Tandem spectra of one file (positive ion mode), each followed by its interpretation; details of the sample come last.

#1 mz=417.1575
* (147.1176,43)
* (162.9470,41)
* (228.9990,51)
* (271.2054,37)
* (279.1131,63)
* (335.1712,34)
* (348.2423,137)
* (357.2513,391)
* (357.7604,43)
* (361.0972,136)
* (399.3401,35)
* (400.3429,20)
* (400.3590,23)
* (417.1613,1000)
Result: Tentative composition C19H31O6P2+. RT = 5.1 min

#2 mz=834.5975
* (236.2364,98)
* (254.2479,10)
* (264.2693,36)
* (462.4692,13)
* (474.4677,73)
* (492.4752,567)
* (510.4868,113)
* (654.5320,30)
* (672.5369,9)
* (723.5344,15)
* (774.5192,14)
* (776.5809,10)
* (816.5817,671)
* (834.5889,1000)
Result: A weak lead: Hex2Cer 32:1;O2, C44H83NO13, [M+H]+. (p = 0.57). RT = 5.2 min.
Peaks:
m/z 236.2364 C16H30N+
m/z 264.2693 C18H34N+
m/z 474.4677 C32H60NO+
m/z 492.4752 C32H62NO2+
m/z 510.4868 C32H64NO3+
m/z 654.5320 C38H72NO7+
m/z 816.5817 C44H82NO12+ (loss of H2O)
m/z 834.5889 C44H84NO13+ (precursor)

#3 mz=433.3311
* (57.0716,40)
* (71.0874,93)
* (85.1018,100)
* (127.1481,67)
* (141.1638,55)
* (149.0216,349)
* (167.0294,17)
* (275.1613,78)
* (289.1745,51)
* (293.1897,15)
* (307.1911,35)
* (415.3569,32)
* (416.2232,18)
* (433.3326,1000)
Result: Small ions: 141.1638 C10H21+, 127.1481 C9H19+, 85.1018 C6H13+. No confident formula. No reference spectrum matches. RT = 5.0 min

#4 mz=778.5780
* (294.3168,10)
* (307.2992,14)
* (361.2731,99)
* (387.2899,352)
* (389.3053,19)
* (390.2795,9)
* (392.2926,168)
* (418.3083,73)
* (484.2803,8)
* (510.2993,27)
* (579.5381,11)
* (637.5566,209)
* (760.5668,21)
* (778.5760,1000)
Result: A weak lead: PE O-40:6, C45H80NO7P, [M+H]+. (p = 0.55). RT = 7.3 min.
Peaks:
m/z 361.2731 C23H37O3+
m/z 387.2899 C25H39O3+
m/z 389.3053 C25H41O3+
m/z 510.2993 C27H45NO6P+
m/z 637.5566 C43H73O3+
m/z 760.5668 C45H79NO6P+ (loss of H2O)
m/z 778.5760 C45H81NO7P+ (precursor)

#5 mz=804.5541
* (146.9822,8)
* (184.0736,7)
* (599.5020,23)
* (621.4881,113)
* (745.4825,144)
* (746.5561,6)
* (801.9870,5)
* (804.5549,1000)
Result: C44H80NNaO8P+; most likely C44H80NO8P as [M+Na]+. No structure assigned. Likely class: Glycerophospholipids. (p = 0.74). RT = 6.0 min.
Peaks:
m/z 146.9822 C2H5NaO4P+
m/z 745.4825 C41H71NaO8P+ (loss of C3H9N)
m/z 804.5549 C44H80NNaO8P+ (precursor)

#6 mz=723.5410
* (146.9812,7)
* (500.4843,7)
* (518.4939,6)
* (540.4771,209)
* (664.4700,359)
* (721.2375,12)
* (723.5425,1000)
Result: A weak lead: SM 34:2;O2, C39H77N2O6P, [M+Na]+. (p = 0.55). RT = 5.3 min.
Peaks:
m/z 664.4700 C36H68NNaO6P+ (loss of C3H9N)
m/z 723.5425 C39H77N2NaO6P+ (precursor)

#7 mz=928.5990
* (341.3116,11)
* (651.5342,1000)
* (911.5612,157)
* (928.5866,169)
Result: A weak lead: PI 40:6, C49H83O13P, [M+NH4]+. (p = 0.58). RT = 5.8 min.
Peaks:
m/z 911.5612 C49H84O13P+ (loss of NH3)
m/z 928.5866 C49H87NO13P+ (precursor)

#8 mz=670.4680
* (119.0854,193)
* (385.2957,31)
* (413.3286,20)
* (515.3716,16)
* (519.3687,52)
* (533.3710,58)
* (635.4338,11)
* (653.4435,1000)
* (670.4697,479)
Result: C40H64NO7+; most likely C40H60O7 as [M+NH4]+. No structure assigned. (p = 0.79). RT = 5.4 min.
Peaks:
m/z 119.0854 C9H11+
m/z 519.3687 C31H51O6+
m/z 653.4435 C40H61O7+ (loss of NH3)
m/z 670.4697 C40H64NO7+ (precursor)
Possible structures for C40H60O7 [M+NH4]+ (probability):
CCCCCCCCCCCCCCCCCC(=O)OCC(O)C1OC(c2ccc(C)cc2)OC2COC(c3ccc(C)cc3)OC21 (0.30)
CCCCCCCCCCCCCCCCCC(=O)OCC(O)C1OC(c2ccc(C)c(C)c2)OC2COC(c3ccccc3)OC21 (in silico) (0.03)
CCCCCCCCCCCCCCCC(=O)OCC(O)C1OC(c2ccc(CC)cc2)OC2COC(c3ccc(CC)cc3)OC21 (in silico) (0.03)
not listed (0.64)

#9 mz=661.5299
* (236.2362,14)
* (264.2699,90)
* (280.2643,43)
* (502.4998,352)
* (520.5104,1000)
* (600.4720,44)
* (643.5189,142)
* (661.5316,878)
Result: Likely the lipid PE-Cer 34:1;O2 (C36H73N2O6P, [M+H]+). (p = 0.73). RT = 6.0 min.
Peaks:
m/z 264.2699 C18H34N+
m/z 280.2643 C18H34NO+
m/z 502.4998 C34H64NO+
m/z 520.5104 C34H66NO2+
m/z 600.4720 C34H67NO5P+ (loss of C2H7NO)
m/z 643.5189 C36H72N2O5P+ (loss of H2O)
m/z 661.5316 C36H74N2O6P+ (precursor)

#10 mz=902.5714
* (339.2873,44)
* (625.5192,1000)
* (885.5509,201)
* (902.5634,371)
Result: C47H85NO13P+; most likely C47H81O13P as [M+NH4]+. No structure assigned. Likely class: Glycerophospholipids. (p = 0.82). RT = 5.4 min.
Peaks:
m/z 339.2873 C21H39O3+
m/z 885.5509 C47H82O13P+ (loss of NH3)

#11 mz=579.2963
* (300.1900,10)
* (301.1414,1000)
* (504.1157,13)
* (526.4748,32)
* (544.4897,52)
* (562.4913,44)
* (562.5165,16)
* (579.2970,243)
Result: Tentative composition C32H44NaO8+. A better scan would help confirm this. (p = 0.86). RT = 5.0 min.
Peaks:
m/z 301.1414 C16H22NaO4+
m/z 579.2970 C32H44NaO8+ (precursor)

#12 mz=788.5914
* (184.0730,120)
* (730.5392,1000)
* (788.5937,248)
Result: Tentative composition C42H83N3O8P+. (p = 0.58). RT = 5.6 min.
Peaks:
m/z 730.5392 C40H77NO8P+ (loss of C2H6N2)
m/z 788.5937 C42H83N3O8P+ (precursor)
Possible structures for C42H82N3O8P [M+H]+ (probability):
CCCCCCCCCCCCCCCC(=O)OCC(COP(=O)([O-])OCC[N+](C)(C)C)OC(=O)CCCCCCCCCCCCC1(CCCC)N=N1 (0.14)
CCCCCCCCCCCCCCCCCC(=O)OCC(COP(=O)([O-])OCC[N+](C)(C)C)OC(=O)CCCCCCCCCCC1(CCCC)N=N1 (0.05)
CCCCCCCCCCCCCCCCCC(=O)OCC(COP(=O)([O-])OCC[N+](C)(C)C)OC(=O)CCCCC1(CCCCCCCCCC)N=N1 (0.03)
not listed (0.78)

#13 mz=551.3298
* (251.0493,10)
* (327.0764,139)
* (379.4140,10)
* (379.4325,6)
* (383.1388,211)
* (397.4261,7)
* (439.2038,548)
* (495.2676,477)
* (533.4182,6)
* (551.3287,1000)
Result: Tentatively bis(2,4-ditert-butylphenyl) phenyl phosphate, CC(C)(C)c1ccc(OP(=O)(Oc2ccccc2)Oc2ccc(C(C)(C)C)cc2C(C)(C)C)c(C(C)(C)C)c1 (C34H47O4P, [M+H]+). Likely class: Organic phosphoric acids and derivatives. (p = 0.55). RT = 5.6 min.
Peaks:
m/z 327.0764 C18H16O4P+
m/z 383.1388 C22H24O4P+
m/z 439.2038 C26H32O4P+
m/z 495.2676 C30H40O4P+ (loss of C4H8)
m/z 551.3287 C34H48O4P+ (precursor)
Possible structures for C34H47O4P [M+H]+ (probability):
bis(2,4-ditert-butylphenyl) phenyl phosphate, CC(C)(C)c1ccc(OP(=O)(Oc2ccccc2)Oc2ccc(C(C)(C)C)cc2C(C)(C)C)c(C(C)(C)C)c1 (0.55)
not listed (0.45)

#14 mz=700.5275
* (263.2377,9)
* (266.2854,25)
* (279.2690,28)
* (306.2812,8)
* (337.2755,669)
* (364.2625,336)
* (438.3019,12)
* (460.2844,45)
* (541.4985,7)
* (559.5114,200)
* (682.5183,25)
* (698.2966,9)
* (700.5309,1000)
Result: A weak lead: PE O-34:3, C39H74NO7P, [M+H]+. (p = 0.58). RT = 6.7 min.
Peaks:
m/z 279.2690 C19H35O+
m/z 337.2755 C21H37O3+
m/z 460.2844 C23H43NO6P+
m/z 559.5114 C37H67O3+
m/z 700.5309 C39H75NO7P+ (precursor)

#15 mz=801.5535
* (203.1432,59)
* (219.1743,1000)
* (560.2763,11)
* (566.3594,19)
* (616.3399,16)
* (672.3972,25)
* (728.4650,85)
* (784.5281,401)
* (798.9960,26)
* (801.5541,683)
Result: Tentatively Irganox 3114, CC(C)(C)c1cc(Cn2c(=O)n(Cc3cc(C(C)(C)C)c(O)c(C(C)(C)C)c3)c(=O)n(Cc3cc(C(C)(C)C)c(O)c(C(C)(C)C)c3)c2=O)cc(C(C)(C)C)c1O (C48H69N3O6, [M+NH4]+). Likely class: Benzene and substituted derivatives. (p = 0.66). RT = 5.6 min.
Peaks:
m/z 203.1432 C14H19O+
m/z 219.1743 C15H23O+
m/z 728.4650 C44H62N3O6+ (loss of C4H11N)
m/z 784.5281 C48H70N3O6+ (loss of NH3)
m/z 801.5541 C48H73N4O6+ (precursor)
Possible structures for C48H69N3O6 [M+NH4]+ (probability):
Irganox 3114, CC(C)(C)c1cc(Cn2c(=O)n(Cc3cc(C(C)(C)C)c(O)c(C(C)(C)C)c3)c(=O)n(Cc3cc(C(C)(C)C)c(O)c(C(C)(C)C)c3)c2=O)cc(C(C)(C)C)c1O (0.66)
not listed (0.34)

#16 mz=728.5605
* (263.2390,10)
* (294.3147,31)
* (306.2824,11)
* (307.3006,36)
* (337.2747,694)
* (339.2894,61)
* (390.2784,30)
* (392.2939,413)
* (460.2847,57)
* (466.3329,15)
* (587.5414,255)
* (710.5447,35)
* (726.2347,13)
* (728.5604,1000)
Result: A weak lead: PE O-36:3, C41H78NO7P, [M+H]+. (p = 0.52). RT = 7.3 min.
Peaks:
m/z 294.3147 C20H40N+
m/z 307.3006 C21H39O+
m/z 337.2747 C21H37O3+
m/z 339.2894 C21H39O3+
m/z 460.2847 C23H43NO6P+
m/z 587.5414 C39H71O3+
m/z 710.5447 C41H77NO6P+ (loss of H2O)
m/z 728.5604 C41H79NO7P+ (precursor)

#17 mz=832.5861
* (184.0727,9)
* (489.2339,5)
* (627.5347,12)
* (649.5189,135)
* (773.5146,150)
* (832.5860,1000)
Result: C46H84NNaO8P+; most likely C46H84NO8P as [M+Na]+. No structure assigned. Likely class: Glycerophospholipids. (p = 0.80). RT = 6.9 min.
Peaks:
m/z 773.5146 C43H75NaO8P+ (loss of C3H9N)
m/z 832.5860 C46H84NNaO8P+ (precursor)

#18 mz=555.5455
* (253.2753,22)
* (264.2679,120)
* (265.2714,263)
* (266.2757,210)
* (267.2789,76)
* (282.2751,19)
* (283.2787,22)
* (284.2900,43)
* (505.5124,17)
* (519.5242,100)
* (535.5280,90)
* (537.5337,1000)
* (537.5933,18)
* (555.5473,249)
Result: Precursor loses H2O to 537.5337. Candidate ion formulas, none certain: C34H71N2O3+, score 0.94. Top candidate: [M+H]+ of C34H70N2O3. If C34H71N2O3+: main product ions: 537.5337 C34H69N2O2+, 519.5242 C34H67N2O+, 264.2679 C18H34N+. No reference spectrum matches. RT = 7.1 min

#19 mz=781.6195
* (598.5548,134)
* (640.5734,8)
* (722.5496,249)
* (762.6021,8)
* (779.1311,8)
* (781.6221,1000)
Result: C43H87N2NaO6P+; most likely C43H87N2O6P as [M+Na]+. No structure assigned. Likely class: Sphingolipids. (p = 0.96). RT = 7.2 min.
Peaks:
m/z 722.5496 C40H78NNaO6P+ (loss of C3H9N)
m/z 781.6221 C43H87N2NaO6P+ (precursor)

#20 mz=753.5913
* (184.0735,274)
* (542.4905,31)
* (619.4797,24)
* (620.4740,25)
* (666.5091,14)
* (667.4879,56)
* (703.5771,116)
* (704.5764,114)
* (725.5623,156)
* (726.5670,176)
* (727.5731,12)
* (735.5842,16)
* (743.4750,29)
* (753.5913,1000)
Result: A weak lead: SM 38:4;O2, C43H81N2O6P, [M+H]+. (p = 0.53). RT = 5.8 min.
Peaks:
m/z 184.0735 C5H15NO4P+
m/z 619.4797 C33H68N2O6P+
m/z 703.5771 C39H80N2O6P+ (loss of C4H2)
m/z 725.5623 C41H78N2O6P+ (loss of C2H4)
m/z 726.5670 C41H79N2O6P+•
m/z 735.5842 C43H80N2O5P+ (loss of H2O)
m/z 753.5913 C43H82N2O6P+ (precursor)

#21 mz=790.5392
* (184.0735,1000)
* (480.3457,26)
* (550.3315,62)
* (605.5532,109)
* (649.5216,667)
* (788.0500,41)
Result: Tentative composition C45H77NO8P+. Likely class: Glycerophospholipids. (p = 0.89). RT = 6.4 min.
Peaks:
m/z 184.0735 C5H15NO4P+
m/z 550.3315 C30H49NO6P+
m/z 649.5216 C43H69O4+

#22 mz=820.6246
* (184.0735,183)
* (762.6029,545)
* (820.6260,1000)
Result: Tentative composition C48H87NO7P+. A better scan would help confirm this. RT = 7.2 min

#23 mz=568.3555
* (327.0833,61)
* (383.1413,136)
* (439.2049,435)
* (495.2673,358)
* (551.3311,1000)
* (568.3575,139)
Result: C34H51NO4P+; most likely C34H47O4P as [M+NH4]+. No structure assigned. (p = 0.90). RT = 5.6 min.
Peaks:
m/z 383.1413 C22H24O4P+
m/z 439.2049 C26H32O4P+
m/z 495.2673 C30H40O4P+ (loss of C4H11N)
m/z 551.3311 C34H48O4P+ (loss of NH3)
m/z 568.3575 C34H51NO4P+ (precursor)
Possible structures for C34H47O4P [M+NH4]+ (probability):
bis(2,4-ditert-butylphenyl) phenyl phosphate, CC(C)(C)c1ccc(OP(=O)(Oc2ccccc2)Oc2ccc(C(C)(C)C)cc2C(C)(C)C)c(C(C)(C)C)c1 (0.22)
CC(C)(C)c1ccc(OP(=O)(Oc2ccc(C(C)(C)C)cc2)Oc2ccc(C(C)(C)C)cc2C(C)(C)C)cc1 (in silico) (0.12)
not listed (0.66)

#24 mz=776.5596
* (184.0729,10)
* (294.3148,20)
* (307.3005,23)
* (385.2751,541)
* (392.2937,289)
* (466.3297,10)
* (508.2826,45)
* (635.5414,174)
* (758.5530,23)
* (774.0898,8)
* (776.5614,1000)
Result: A weak lead: PE O-40:7, C45H78NO7P, [M+H]+. (p = 0.51). RT = 7.2 min.
Peaks:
m/z 307.3005 C21H39O+
m/z 385.2751 C25H37O3+
m/z 508.2826 C27H43NO6P+
m/z 635.5414 C43H71O3+
m/z 758.5530 C45H77NO6P+ (loss of H2O)
m/z 776.5614 C45H79NO7P+ (precursor)

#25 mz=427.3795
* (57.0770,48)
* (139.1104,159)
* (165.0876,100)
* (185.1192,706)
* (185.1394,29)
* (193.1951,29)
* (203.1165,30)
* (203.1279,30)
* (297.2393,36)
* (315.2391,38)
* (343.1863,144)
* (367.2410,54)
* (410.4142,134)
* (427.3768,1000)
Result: Ion formula C26H51O4+; adduct and structure open. A better scan would help confirm this. RT = 5.5 min

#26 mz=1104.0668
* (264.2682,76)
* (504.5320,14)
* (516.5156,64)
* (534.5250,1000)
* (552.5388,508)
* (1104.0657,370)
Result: Tentative composition C70H139N2O6+. Some main peaks are unassigned, so the spectrum may be mixed. RT = 7.2 min

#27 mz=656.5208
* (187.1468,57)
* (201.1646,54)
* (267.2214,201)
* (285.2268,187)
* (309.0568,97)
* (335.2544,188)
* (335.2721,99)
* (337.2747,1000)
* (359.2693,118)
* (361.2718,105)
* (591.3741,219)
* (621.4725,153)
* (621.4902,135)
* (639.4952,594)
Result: Tentative composition C41H70NO5+. Likely class: Glycerolipids. A better scan would help confirm this. (p = 0.78). RT = 6.8 min.
Peaks:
m/z 201.1646 C15H21+
m/z 335.2721 C25H35+
m/z 337.2747 C21H37O3+
m/z 361.2718 C23H37O3+
m/z 621.4902 C41H65O4+ (loss of H2O + NH3)
m/z 639.4952 C41H67O5+ (loss of NH3)

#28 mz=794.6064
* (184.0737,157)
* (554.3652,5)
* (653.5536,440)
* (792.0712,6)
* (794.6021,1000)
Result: C46H85NO7P+; most likely C46H84NO7P as [M+H]+. No structure assigned. Likely class: Glycerophospholipids. (p = 0.82). RT = 7.0 min.
Peaks:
m/z 184.0737 C5H15NO4P+
m/z 653.5536 C43H73O4+
m/z 794.6021 C46H85NO7P+ (precursor)

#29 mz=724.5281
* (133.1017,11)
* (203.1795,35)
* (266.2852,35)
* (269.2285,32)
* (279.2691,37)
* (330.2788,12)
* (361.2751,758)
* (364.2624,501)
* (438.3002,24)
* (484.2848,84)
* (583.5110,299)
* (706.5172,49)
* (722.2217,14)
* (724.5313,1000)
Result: A weak lead: PE O-36:5, C41H74NO7P, [M+H]+. (p = 0.59). RT = 6.6 min.
Peaks:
m/z 203.1795 C15H23+
m/z 266.2852 C18H36N+
m/z 279.2691 C19H35O+
m/z 361.2751 C23H37O3+
m/z 484.2848 C25H43NO6P+
m/z 583.5110 C39H67O3+
m/z 706.5172 C41H73NO6P+ (loss of H2O)
m/z 724.5313 C41H75NO7P+ (precursor)

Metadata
Sample: method: reversed-phase LC-MS positive mode QTOF; run type: pooled QC
Title: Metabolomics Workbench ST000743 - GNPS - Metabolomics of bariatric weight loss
